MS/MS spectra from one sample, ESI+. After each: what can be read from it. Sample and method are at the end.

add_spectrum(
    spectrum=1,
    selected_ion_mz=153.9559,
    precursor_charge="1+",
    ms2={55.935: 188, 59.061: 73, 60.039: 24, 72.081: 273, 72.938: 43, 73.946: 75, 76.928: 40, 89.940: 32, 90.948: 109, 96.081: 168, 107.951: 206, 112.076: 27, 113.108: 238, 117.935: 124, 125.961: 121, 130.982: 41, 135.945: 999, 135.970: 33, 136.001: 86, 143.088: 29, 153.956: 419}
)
Reads as inorganic or metal-containing ion. Confidence 0.80. tR 4.2 min.

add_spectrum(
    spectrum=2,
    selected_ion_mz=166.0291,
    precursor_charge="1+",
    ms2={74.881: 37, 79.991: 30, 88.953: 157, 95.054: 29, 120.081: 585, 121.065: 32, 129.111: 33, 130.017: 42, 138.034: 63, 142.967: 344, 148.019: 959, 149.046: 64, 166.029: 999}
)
Precursor loses H2O to 148.019. tR 4.2 min.

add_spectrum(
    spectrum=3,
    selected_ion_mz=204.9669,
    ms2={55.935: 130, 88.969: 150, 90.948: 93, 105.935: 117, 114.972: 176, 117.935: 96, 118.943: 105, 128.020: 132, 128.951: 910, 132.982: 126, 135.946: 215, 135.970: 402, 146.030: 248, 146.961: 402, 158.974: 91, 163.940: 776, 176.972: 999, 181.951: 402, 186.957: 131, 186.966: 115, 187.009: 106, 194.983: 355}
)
Reads as inorganic or metal-containing ion. Confidence 0.80. tR 4.2 min.

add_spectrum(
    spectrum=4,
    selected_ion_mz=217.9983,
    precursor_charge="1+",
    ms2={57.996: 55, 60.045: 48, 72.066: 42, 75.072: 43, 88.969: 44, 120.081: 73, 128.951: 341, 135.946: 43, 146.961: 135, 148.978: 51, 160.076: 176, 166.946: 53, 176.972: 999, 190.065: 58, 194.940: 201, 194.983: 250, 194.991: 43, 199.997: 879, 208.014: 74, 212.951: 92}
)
Reads as inorganic or metal-containing ion. A better scan would help confirm this. Confidence 0.78. tR 4.2 min.

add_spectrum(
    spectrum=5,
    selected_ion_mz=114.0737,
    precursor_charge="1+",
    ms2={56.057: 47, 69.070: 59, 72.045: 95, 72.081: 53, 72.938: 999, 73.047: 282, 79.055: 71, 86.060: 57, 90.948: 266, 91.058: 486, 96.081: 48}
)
No annotation. tR 4.2 min.

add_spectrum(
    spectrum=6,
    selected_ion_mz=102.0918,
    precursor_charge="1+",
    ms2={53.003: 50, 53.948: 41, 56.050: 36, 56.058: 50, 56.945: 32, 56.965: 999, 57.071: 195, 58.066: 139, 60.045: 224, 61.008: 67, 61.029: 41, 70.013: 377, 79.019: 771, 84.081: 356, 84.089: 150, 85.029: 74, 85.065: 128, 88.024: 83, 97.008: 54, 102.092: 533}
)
Tentative composition C5H12NO+. Some main peaks are unassigned, so the spectrum may be mixed. tR 4.2 min.

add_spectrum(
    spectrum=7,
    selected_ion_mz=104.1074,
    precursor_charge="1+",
    ms2={52.061: 47, 58.066: (472, "C3H8N+ (C2H6O lost)"), 61.040: 999, 69.070: (187, "C5H9+ (H2O + NH3 lost)"), 86.097: (666, "C5H12N+ (H2O lost)"), 104.107: (528, "C5H14NO+ (precursor)")}
)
Tentative composition C5H14NO+. Confidence 0.51. tR 4.2 min.

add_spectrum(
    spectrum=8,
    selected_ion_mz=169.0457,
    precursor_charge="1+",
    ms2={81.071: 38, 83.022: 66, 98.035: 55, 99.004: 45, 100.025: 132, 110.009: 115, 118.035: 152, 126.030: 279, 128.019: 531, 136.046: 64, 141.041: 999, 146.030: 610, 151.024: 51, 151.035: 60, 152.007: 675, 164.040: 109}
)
Likely magnesium adduct ion: MgC5H9N2O3+. A better scan would help confirm this. Confidence 0.91. tR 4.2 min.

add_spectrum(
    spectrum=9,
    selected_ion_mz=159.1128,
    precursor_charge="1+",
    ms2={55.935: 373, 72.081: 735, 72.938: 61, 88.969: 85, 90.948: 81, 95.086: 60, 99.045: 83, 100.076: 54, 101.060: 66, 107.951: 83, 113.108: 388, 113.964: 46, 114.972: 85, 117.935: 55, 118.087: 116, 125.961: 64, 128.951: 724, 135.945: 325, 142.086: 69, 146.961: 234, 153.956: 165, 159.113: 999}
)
The ion is C7H15N2O2+. A better scan would help confirm this. tR 4.2 min.

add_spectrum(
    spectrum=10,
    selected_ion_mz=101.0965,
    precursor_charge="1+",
    ms2={55.019: 39, 55.055: (535, "C4H7+ (C2H6O lost)"), 56.966: 25, 57.071: (45, "C4H9+ (C2H4O lost)"), 59.050: (103, "C3H7O+ (C3H6 lost)"), 59.061: 96, 60.045: 74, 73.029: 97, 83.086: (999, "C6H11+ (H2O lost)"), 99.004: 22, 101.096: (212, "C6H13O+ (precursor)")}
)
Ion C6H13O+, likely [M+H]+ of C6H12O; structure open. Confidence 0.89. tR 4.2 min.
Ranked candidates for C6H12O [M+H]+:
  Ethyl isopropyl ketone, CCC(=O)C(C)C, p=12%
  Methyl isobutyl ketone, CC(=O)CC(C)C, p=3%
  something else, p=85%

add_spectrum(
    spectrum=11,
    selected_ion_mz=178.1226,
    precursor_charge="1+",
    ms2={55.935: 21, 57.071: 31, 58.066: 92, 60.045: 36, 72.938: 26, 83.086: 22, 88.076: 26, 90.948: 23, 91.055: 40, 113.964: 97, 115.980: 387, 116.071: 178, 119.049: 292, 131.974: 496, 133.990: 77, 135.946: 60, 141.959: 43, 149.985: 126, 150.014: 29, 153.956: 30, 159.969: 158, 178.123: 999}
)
The ion is C11H16NO+. tR 4.2 min.

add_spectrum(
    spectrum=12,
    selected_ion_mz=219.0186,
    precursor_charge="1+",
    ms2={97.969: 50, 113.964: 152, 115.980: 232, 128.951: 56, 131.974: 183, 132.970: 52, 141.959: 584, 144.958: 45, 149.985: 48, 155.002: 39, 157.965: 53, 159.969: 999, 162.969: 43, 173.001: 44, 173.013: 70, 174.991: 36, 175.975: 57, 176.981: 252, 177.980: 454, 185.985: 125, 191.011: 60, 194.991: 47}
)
Reads as inorganic or metal-containing ion. Confidence 0.80. tR 4.3 min.

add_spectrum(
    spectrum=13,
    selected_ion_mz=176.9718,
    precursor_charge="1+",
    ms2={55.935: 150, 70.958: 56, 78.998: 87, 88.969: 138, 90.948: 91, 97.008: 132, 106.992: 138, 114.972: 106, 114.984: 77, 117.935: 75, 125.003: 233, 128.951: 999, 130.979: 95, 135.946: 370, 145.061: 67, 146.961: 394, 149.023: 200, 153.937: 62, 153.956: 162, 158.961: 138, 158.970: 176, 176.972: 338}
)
Reads as inorganic or metal-containing ion. Confidence 0.80. tR 4.3 min.

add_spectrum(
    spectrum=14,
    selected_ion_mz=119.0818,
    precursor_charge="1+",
    ms2={59.046: 48, 59.050: (145, "C3H7O+ (CH4N2O lost)"), 60.045: (999, "C2H6NO+ (C2H5NO lost)"), 61.974: 42, 91.055: 212, 110.901: 42}
)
Tentative composition C4H11N2O2+. Confidence 0.81. tR 4.3 min.

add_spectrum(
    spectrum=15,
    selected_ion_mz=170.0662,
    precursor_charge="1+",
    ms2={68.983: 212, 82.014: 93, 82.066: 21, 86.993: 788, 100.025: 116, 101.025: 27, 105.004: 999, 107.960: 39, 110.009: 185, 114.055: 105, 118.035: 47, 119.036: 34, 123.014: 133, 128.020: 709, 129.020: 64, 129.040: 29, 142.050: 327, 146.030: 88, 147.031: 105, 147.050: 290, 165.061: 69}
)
Likely magnesium adduct ion: MgC6H12NO3+. Confidence 0.86. tR 4.3 min.

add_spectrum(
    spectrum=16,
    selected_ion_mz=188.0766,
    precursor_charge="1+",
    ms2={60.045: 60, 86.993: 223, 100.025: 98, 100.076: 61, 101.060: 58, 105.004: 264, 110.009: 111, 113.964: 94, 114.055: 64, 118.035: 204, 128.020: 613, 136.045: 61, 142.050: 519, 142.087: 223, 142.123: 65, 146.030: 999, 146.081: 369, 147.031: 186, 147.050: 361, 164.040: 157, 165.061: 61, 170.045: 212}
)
Precursor loses C3H6 to 146.030. Low-mass fragments fit 60.045 C2H6NO+. tR 4.3 min.

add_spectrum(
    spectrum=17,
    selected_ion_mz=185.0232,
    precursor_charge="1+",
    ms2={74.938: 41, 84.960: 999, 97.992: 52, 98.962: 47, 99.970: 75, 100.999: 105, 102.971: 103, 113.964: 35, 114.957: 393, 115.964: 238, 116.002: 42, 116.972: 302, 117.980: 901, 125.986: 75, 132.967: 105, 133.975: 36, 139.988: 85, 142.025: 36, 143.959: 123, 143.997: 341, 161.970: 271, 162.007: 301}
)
Reads as inorganic or metal-containing ion. Confidence 0.80. tR 4.3 min.

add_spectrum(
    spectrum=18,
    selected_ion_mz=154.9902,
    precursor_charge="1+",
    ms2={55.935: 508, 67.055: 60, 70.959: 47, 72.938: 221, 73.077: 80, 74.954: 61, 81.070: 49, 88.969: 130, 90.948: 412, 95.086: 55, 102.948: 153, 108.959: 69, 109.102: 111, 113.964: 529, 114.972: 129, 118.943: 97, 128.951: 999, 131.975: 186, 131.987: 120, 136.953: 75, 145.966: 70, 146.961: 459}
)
Reads as inorganic or metal-containing ion. Confidence 0.80. tR 4.3 min.

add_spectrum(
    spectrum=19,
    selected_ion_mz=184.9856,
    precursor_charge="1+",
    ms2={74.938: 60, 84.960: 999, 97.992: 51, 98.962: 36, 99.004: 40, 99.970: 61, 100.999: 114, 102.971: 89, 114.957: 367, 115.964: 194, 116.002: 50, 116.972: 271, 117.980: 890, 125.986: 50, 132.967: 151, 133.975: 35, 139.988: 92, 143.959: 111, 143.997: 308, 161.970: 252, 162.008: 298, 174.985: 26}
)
Reads as inorganic or metal-containing ion. Confidence 0.80. tR 4.3 min.

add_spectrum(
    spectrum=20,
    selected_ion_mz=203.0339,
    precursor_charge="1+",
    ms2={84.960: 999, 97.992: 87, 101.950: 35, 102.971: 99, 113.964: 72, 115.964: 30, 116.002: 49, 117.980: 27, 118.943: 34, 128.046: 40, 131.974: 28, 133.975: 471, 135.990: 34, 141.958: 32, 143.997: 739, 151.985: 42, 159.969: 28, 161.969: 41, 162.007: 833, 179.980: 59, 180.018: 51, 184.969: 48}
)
Reads as inorganic or metal-containing ion. Confidence 0.80. tR 4.3 min.

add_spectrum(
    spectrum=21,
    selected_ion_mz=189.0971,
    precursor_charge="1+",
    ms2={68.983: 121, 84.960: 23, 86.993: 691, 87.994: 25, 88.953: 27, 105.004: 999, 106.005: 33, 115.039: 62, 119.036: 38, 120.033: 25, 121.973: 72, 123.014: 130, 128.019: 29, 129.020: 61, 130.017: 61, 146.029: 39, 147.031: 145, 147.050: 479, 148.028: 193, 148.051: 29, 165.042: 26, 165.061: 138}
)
Precursor loses C3H6 to 147.050. tR 4.3 min.

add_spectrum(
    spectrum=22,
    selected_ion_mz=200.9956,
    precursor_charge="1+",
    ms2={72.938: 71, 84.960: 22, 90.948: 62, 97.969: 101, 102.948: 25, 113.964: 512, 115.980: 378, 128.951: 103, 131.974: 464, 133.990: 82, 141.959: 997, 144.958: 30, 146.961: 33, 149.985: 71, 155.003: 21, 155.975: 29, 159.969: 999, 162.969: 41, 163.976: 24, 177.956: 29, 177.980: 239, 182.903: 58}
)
Reads as inorganic or metal-containing ion. Confidence 0.80. tR 4.3 min.

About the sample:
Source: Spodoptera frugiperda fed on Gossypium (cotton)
MS platform: Q Exactive
Preparation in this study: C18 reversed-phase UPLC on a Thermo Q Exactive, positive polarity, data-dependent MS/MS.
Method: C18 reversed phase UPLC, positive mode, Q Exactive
Material: larval faeces
Title: Massive Cotton pos gutcontent faeces
